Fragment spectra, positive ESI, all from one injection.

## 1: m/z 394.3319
57.0704 4 C4H9+
67.0546 5 C5H7+
69.0703 8 C5H9+
71.0859 4
81.0701 9 C6H9+
83.0857 5 C6H11+
86.0966 100 C5H12N+
87.0999 5
95.0857 8 C7H11+
109.1015 6 C8H13+
113.0001 12
132.1025 81 C6H14NO2+
133.1059 5
169.0264 17
ID: Tentatively the lipid FA 18:2 amide of leucine (C24H43NO3, [M+H]+). (p = 0.62). Elutes at 5.6 min.

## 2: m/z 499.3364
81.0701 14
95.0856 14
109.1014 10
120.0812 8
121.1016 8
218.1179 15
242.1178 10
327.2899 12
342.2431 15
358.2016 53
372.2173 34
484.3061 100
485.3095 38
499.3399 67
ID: By mass alone: 121.1016 C9H13+, 120.0812 C8H10N+, 109.1014 C8H13+, 95.0856 C7H11+, 81.0701 C6H9+. Elutes at 5.7 min.

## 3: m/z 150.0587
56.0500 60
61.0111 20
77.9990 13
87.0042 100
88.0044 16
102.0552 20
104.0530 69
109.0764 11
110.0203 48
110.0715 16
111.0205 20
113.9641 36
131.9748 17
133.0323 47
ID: Composition C5H12NO2S+; not identified further. Elutes at 5.7 min.

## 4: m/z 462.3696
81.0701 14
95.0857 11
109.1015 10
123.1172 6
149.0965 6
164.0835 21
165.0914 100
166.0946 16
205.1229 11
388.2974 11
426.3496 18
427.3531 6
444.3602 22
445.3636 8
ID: Tentative formulas, best first: C27H48N3O3+ 0.87; C25H53NO4P+ 0.13. If right, neutral C27H47N3O3, [M+H]+. If C27H48N3O3+: assigned ions: 444.3602 C27H46N3O2+, 426.3496 C27H44N3O+, 388.2974 C23H38N3O2+, 205.1229 C13H17O2+, 165.0914 C10H13O2+, 149.0965 C10H13O+, 123.1172 C9H15+, 109.1015 C8H13+, 95.0857 C7H11+, 81.0701 C6H9+. Losses from the precursor: H2O to 444.3602, 2 H2O to 426.3496. Elutes at 5.7 min.

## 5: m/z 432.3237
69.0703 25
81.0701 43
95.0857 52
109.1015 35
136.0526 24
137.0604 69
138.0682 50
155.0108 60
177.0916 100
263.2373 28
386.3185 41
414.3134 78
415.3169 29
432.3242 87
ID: Tentative formulas, best first: C25H42N3O3+ 0.57. If right, neutral C25H41N3O3, [M+H]+. If C25H42N3O3+: peaks explained: 414.3134 C25H40N3O2+, 386.3185 C24H40N3O+, 263.2373 C18H31O+, 177.0916 C11H13O2+, 137.0604 C8H9O2+, 109.1015 C8H13+, 95.0857 C7H11+, 81.0701 C6H9+, 69.0703 C5H9+. Losses from the precursor: H2O to 414.3134, CH2O2 to 386.3185. Elutes at 5.7 min.

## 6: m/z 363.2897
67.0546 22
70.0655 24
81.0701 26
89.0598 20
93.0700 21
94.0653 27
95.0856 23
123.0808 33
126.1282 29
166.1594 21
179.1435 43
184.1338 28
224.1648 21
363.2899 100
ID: By mass alone: 126.1282 C8H16N+, 123.0808 C8H11O+, 95.0856 C7H11+, 94.0653 C6H8N+, 93.0700 C7H9+, 89.0598 C4H9O2+, 81.0701 C6H9+, 70.0655 C4H8N+, 67.0546 C5H7+. Possible markers: 89.0598 (polyethylene glycol unit), 70.0655 (proline immonium). Elutes at 5.7 min.

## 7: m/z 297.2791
57.0704 73 C4H9+
67.0546 53 C5H7+
69.0703 94 C5H9+
71.0859 51 C5H11+
81.0701 100 C6H9+
83.0857 67 C6H11+
95.0857 89 C7H11+
97.1014 75 C7H13+
107.0858 49 C8H11+
109.1015 71 C8H13+
121.1015 63 C9H13+
135.1173 69 C10H15+
247.2423 60 C18H31+ (CH6O2 lost)
256.2637 73
ID: Tentatively the lipid FA 18:1 methyl ester (C19H36O2, [M+H]+). (p = 0.64). Elutes at 5.7 min.

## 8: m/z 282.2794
57.0704 4 C4H9+
69.0703 6 C5H9+
71.0859 3 C5H11+
72.0448 51 C3H6NO+
81.0702 5 C6H9+
83.0858 7 C6H11+
95.0856 4 C7H11+
97.1014 6 C7H13+
114.0917 11 C6H12NO+
121.1016 3 C9H13+
128.1075 9 C7H14NO+
142.1231 7 C8H16NO+
156.1384 4 C9H18NO+
282.2796 100 C18H36NO+ precursor
ID: Tentatively the lipid FA 16:1 amide of dimethylamine (C18H35NO, [M+H]+). (p = 0.60). Elutes at 5.7 min.

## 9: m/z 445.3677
69.0702 21 C5H9+
81.0701 9 C6H9+
83.0857 15 C6H11+
95.0856 8 C7H11+
97.1014 9 C7H13+
149.0964 8 C10H13O+
150.0679 12 C9H10O2+•
151.0757 46 C9H11O2+
165.0913 100 C10H13O2+
166.0946 11
177.0915 11 C11H13O2+
191.1073 22 C12H15O2+
205.1229 16 C13H17O2+
428.3290 10
ID: Composition C29H49O3+; not identified further. Class: Prenol lipids. A better scan would help confirm this. (p = 0.92). Elutes at 5.7 min.
Chance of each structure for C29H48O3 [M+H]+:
Cc1c(C)c2c(c(C)c1O)CC(=O)C(C)(CCCC(C)CCCC(C)CCCC(C)C)O2: 8%
Cc1c(C)c2c(c(C)c1O)CCC(C)(CCCC(C)CCCC(C)CCCC1(C)CO1)O2 (in silico): 6%
Cc1c(C)c2c(c(C)c1O)CCC(C)(CCCC(C)CCCC(C)CCC1OC1(C)C)O2 (in silico): 3%
other: 83%

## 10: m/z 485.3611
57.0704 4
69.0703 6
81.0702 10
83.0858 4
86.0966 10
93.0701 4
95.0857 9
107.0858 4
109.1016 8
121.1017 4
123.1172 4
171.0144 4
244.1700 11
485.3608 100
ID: By mass alone: 123.1172 C9H15+, 121.1017 C9H13+, 109.1016 C8H13+, 107.0858 C8H11+, 95.0857 C7H11+, 93.0701 C7H9+, 86.0966 C5H12N+, 83.0858 C6H11+, 81.0702 C6H9+, 69.0703 C5H9+, 57.0704 C4H9+. Possible markers: 86.0966 (leucine or isoleucine immonium). Elutes at 5.8 min.

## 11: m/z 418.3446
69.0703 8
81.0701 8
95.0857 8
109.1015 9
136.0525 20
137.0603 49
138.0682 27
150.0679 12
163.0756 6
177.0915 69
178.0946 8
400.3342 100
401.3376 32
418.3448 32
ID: Tentative formulas, best first: C23H49NO3P+ 0.21; C25H44N3O2+ 0.11. Losses from the precursor: H2O to 400.3342. By mass alone: 137.0603 C8H9O2+, 109.1015 C8H13+, 95.0857 C7H11+, 81.0701 C6H9+, 69.0703 C5H9+. Elutes at 5.8 min.

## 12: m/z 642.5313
59.0497 45 C3H7O+
67.0546 54 C5H7+
81.0701 100 C6H9+
93.0700 29 C7H9+
95.0857 98 C7H11+
107.0858 37 C8H11+
109.1015 75 C8H13+
121.1016 60 C9H13+
123.1172 41 C9H15+
135.1174 53 C10H15+
147.1173 27 C11H15+
261.2217 29 C18H29O+
277.2166 29 C18H29O2+
279.2322 71 C18H31O2+
ID: Tentative composition C37H72NO7+. (p = 0.52). Elutes at 5.8 min.

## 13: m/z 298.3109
57.0704 11 C4H9+
62.0605 9 C2H8NO+
69.0703 10 C5H9+
81.0701 16 C6H9+
83.0858 9 C6H11+
89.0599 10
95.0857 21 C7H11+
97.1013 12 C7H13+
109.1015 11 C8H13+
136.0624 13
145.1018 11
228.2324 12 C14H30NO+ (C5H10 lost)
253.1954 16
298.3109 100 C19H40NO+ precursor
ID: Tentative composition C19H40NO+. (p = 0.69). Elutes at 5.8 min.

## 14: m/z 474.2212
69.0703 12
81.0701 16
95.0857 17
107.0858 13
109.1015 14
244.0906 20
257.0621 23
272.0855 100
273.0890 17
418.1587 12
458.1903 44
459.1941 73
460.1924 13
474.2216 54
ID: Losses from the precursor: C4H8 to 418.1587. By mass alone: 109.1015 C8H13+, 107.0858 C8H11+, 95.0857 C7H11+, 81.0701 C6H9+, 69.0703 C5H9+. Elutes at 5.8 min.

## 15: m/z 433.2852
151.0758 40 C9H11O2+
188.1077 26 C12H14NO+
191.1073 13 C12H15O2+
203.1188 20 C12H15N2O+
216.1263 14 C13H16N2O+•
216.1385 82 C14H18NO+
231.1495 50 C14H19N2O+
375.2072 26 C24H27N2O2+ (C4H10 lost)
377.2229 22 C24H29N2O2+ (C4H8 lost)
414.3499 41
415.3531 27
417.2543 21 C27H33N2O2+ (CH4 lost)
418.2581 26
433.2856 100 C28H37N2O2+ precursor
ID: Tentatively CCOc1ccc2c(c1)C(C)=CC(C)(C)N2c1cc(OCC)cc2c1NC(C)(C)C=C2C (C28H36N2O2, [M+H]+). A better scan would help confirm this. (p = 0.66). Elutes at 5.8 min.
Chance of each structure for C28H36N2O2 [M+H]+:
CCOc1ccc2c(c1)C(C)=CC(C)(C)N2c1cc(OCC)cc2c1NC(C)(C)C=C2C: 66%
other: 34%

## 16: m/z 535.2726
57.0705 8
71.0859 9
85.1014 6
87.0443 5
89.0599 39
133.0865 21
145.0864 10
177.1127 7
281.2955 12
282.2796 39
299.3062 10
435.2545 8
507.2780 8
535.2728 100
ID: Losses from the precursor: CO to 507.2780. By mass alone: 145.0864 C7H13O3+, 133.0865 C6H13O3+, 89.0599 C4H9O2+, 87.0443 C4H7O2+, 85.1014 C6H13+, 71.0859 C5H11+, 57.0705 C4H9+. Possible markers: 133.0865 (polyethylene glycol unit), 89.0599 (polyethylene glycol unit). Elutes at 5.8 min.

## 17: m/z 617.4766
59.0497 10 C3H7O+
69.0703 7 C5H9+
81.0702 13 C6H9+
83.0858 7 C6H11+
95.0857 14 C7H11+
109.1016 10 C8H13+
121.1017 9 C9H13+
135.1175 7 C10H15+
319.2249 100 C18H32NaO3+
320.2283 19
321.2407 56 C18H34NaO3+
322.2441 11
337.2356 14 C18H34NaO4+
617.4764 50 C36H66NaO6+ precursor
ID: Tentative composition C36H66NaO6+. Elutes at 5.8 min.

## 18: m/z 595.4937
67.0547 49 C5H7+
69.0703 38 C5H9+
81.0702 99 C6H9+
83.0858 41 C6H11+
95.0857 100 C7H11+
97.1014 42 C7H13+
109.1016 61 C8H13+
121.1016 41 C9H13+
123.1173 40 C9H15+
135.1174 30 C10H15+
161.1328 28 C12H17+
279.2322 50 C18H31O2+
282.2795 28
310.3109 33
ID: Tentative composition C36H67O6+. Elutes at 5.8 min.

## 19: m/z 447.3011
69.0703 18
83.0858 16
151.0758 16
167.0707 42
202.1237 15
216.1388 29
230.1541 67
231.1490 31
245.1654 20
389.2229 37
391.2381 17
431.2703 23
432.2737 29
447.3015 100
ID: Losses from the precursor: C4H8 to 391.2381. By mass alone: 151.0758 C9H11O2+, 83.0858 C6H11+, 69.0703 C5H9+. Elutes at 5.8 min.

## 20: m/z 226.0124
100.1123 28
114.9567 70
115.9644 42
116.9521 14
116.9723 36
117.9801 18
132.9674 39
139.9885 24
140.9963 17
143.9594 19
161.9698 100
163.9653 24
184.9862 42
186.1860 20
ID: Likely inorganic or metal-containing ion. (p = 0.80). Elutes at 5.8 min.

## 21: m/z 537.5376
145.0865 8
230.1542 5
258.1856 30
259.1890 5
281.2955 33 C18H37N2+
282.2796 100 C18H36NO+
283.2830 20
286.2169 9
299.3061 24 C18H39N2O+
300.3095 5
372.2537 8
384.2534 4
400.2852 51
401.2884 10
ID: Tentative composition C34H69N2O2+. This spectrum alone may not be enough to confirm it. (p = 0.63). Elutes at 5.9 min.
Chance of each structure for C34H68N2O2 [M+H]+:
N-[2-(hexadecanoylamino)ethyl]hexadecanamide, CCCCCCCCCCCCCCCC(=O)NCCNC(=O)CCCCCCCCCCCCCCC: 36%
other: 64%

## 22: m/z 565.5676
81.0701 4
95.0857 3
281.2954 31 C18H37N2+
282.2795 100 C18H36NO+
283.2829 20
299.3061 22 C18H39N2O+
300.3097 6
309.3268 29 C20H41N2+
310.3110 97 C20H40NO+
311.3143 21
327.3374 22 C20H43N2O+
328.3406 6
565.5683 8 C36H73N2O2+ precursor
ID: [M+H]+ of C36H72N2O2; probably N-[2-(hexadecanoylamino)ethyl]octadecanamide, CCCCCCCCCCCCCCCCCC(=O)NCCNC(=O)CCCCCCCCCCCCCCC or a near isomer. Class: Fatty Acyls. (p = 0.73). Elutes at 5.9 min.
Chance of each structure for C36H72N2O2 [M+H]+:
N-[2-(hexadecanoylamino)ethyl]octadecanamide, CCCCCCCCCCCCCCCCCC(=O)NCCNC(=O)CCCCCCCCCCCCCCC: 73%
other: 27%

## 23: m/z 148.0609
56.0500 6 C3H6N+ (C2H4O4 lost)
67.0295 100
84.0446 91 C4H6NO+ (CH2O2 + H2O lost)
84.0810 25
85.0479 7
102.0552 33 C4H8NO2+ (CH2O2 lost)
104.0531 7
108.0558 7
108.0685 9
109.0764 8
123.9649 11
124.9682 7
130.0505 28 C5H8NO3+ (H2O lost)
130.0868 12
ID: Composition C5H10NO4+; not identified further. Class: Carboxylic acids and derivatives. (p = 1.00). Elutes at 5.9 min.

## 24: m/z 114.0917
54.0344 3 C3H4N+ (C3H8O lost)
59.0371 4
70.0655 15 C4H8N+ (C2H4O lost)
71.0295 4
72.0447 3 C3H6NO+ (C3H6 lost)
72.0811 4 C4H10N+ (C2H2O lost)
73.0764 4
74.0604 4 C3H8NO+ (C3H4 lost)
74.0968 5
83.0606 26
86.0602 11 C4H8NO+ (C2H4 lost)
91.0575 4
97.0762 4
114.0917 100 C6H12NO+ precursor
ID: Ion C6H12NO+, likely [M+H]+ of C6H11NO; structure open. (p = 0.75). Elutes at 5.9 min.
Chance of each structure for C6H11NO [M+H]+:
Caprolactam, OC1=NCCCCC1: 48%
3-iminohexan-2-one, CCCC(=N)C(C)=O: 6%
other: 46%

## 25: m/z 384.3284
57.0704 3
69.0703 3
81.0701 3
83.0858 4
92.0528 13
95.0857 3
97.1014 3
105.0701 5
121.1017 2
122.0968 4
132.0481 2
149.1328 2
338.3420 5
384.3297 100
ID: By mass alone: 149.1328 C11H17+, 122.0968 C8H12N+, 121.1017 C9H13+, 105.0701 C8H9+, 97.1014 C7H13+, 95.0857 C7H11+, 83.0858 C6H11+, 81.0701 C6H9+, 69.0703 C5H9+, 57.0704 C4H9+. Elutes at 5.9 min.

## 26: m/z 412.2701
69.0703 100 C5H9+
81.0701 54 C6H9+
83.0858 37 C6H11+
95.0857 67 C7H11+
109.1015 58 C8H13+
125.0603 37 C7H9O2+
127.1236 37
128.1075 96 C7H14NO+
145.1340 34
153.0550 77 C8H9O3+
191.1073 37 C12H15O2+
217.0865 34 C13H13O3+
289.1436 48
310.3111 79
ID: Tentative composition C22H38NO6+. (p = 0.61). Elutes at 5.9 min.

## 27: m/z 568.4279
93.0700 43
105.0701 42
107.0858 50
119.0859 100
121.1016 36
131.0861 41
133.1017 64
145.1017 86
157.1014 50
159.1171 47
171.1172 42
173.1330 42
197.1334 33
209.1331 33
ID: Tentative formulas, best first: C36H59NO2P+ 0.16. By mass alone: 173.1330 C13H17+, 171.1172 C13H15+, 159.1171 C12H15+, 157.1014 C12H13+, 145.1017 C11H13+, 133.1017 C10H13+, 131.0861 C10H11+, 121.1016 C9H13+, 119.0859 C9H11+, 107.0858 C8H11+, 105.0701 C8H9+, 93.0700 C7H9+. Elutes at 6.0 min.

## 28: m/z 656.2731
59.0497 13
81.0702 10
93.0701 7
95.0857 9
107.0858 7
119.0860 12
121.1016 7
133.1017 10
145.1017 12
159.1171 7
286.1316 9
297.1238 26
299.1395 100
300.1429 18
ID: By mass alone: 159.1171 C12H15+, 145.1017 C11H13+, 133.1017 C10H13+, 121.1016 C9H13+, 119.0860 C9H11+, 107.0858 C8H11+, 95.0857 C7H11+, 93.0701 C7H9+, 81.0702 C6H9+, 59.0497 C3H7O+. Elutes at 6.0 min.

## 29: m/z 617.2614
59.0497 3
81.0701 4
95.0857 3
229.0018 4
271.1448 3
286.1317 14 C16H18N2O3+•
287.1378 4
297.1238 23 C17H17N2O3+
298.1282 5
299.1395 100 C17H19N2O3+
300.1430 18
301.1561 9 C17H21N2O3+
583.2566 3
584.2620 5
ID: Tentative composition C33H37N4O8+. Class: Tetrapyrroles and derivatives. (p = 0.70). Elutes at 6.0 min.

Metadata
Species: Mus musculus
Mass spectrometer: Q-Exactive
Material: feces
Genotype: Apoe knockout
Data set: ApoEKO IHC mousegut
Accession: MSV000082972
